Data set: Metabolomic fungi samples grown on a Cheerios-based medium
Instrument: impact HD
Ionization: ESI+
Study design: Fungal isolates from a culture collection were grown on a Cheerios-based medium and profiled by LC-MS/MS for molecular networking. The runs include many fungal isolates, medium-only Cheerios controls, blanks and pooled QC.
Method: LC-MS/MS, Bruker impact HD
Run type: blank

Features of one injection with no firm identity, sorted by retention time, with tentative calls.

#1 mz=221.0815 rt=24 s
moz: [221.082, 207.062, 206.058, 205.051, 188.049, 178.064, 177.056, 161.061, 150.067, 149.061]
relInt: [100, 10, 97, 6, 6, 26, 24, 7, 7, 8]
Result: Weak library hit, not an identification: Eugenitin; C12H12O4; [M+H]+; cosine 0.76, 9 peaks. Candidate ion formulas, none certain: C13H9N4+ (score 0.52, explains 54%). The first would be C13H8N4 as [M+H]+.

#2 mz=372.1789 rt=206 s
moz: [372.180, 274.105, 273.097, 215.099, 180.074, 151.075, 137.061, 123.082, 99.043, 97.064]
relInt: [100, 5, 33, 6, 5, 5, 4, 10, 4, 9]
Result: Best ion formula, uncertain: C19H27NNaO5+. Another ion of the same compound would help confirm this. Estimated probability 0.70.
Peaks: 97.064: C6H9O+; 99.043: C5H7O2+; 151.075: C9H11O2+; 372.180: precursor

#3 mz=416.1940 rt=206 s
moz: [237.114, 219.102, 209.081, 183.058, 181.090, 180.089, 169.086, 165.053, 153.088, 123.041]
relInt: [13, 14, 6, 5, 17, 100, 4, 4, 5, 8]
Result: Best ion formula, uncertain: C20H26N5O5+. Another ion of the same compound would help confirm this. Estimated probability 0.57.
Peaks: 165.053: C9H9O3+; 169.086: C9H13O3+; 219.102: C13H15O3+

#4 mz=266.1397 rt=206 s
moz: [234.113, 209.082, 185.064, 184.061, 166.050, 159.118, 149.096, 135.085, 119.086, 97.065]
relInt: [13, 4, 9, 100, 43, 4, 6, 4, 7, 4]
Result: Best ion formula, uncertain: C14H20NO4+. This spectrum alone may not be enough to confirm it. Estimated probability 0.77.
Peaks: 119.086: C9H11+; 149.096: C10H13O+; 166.050: C8H8NO3+; 184.061: C8H10NO4+; 234.113: C13H16NO3+

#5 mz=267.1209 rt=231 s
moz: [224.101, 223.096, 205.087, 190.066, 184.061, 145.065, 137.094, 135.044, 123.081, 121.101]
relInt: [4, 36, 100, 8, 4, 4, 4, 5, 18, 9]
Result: Best ion formula, uncertain: C14H19O5+. A better scan would help confirm this. Estimated probability 0.61.
Peaks: 121.101: C9H13+; 123.081: C8H11O+; 135.044: C8H7O2+; 205.087: C12H13O3+; 223.096: C12H15O4+
